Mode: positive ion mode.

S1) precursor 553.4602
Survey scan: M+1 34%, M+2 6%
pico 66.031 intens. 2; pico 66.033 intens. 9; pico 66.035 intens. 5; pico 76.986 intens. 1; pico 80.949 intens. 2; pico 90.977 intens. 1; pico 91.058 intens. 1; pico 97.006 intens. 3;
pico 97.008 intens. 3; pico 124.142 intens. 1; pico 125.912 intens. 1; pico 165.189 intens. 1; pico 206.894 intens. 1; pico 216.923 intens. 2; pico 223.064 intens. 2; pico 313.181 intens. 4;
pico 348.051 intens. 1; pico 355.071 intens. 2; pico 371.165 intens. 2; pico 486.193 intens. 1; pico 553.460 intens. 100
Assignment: Ion formula C35H62NaO3+; adduct and structure open. Another ion of the same compound would help confirm this. Observed at 1748 s. Collision energy 27.5.

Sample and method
Organism: Homo sapiens
Acquired on: Thermo Q Exactive Orbitrap
Strain: TERT-hWA
Extract: hexane phase
Treatment: adipogenic differentiation cocktail
Material: Adipocyte spheroids
Method: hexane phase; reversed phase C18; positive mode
Time: day 19
Title: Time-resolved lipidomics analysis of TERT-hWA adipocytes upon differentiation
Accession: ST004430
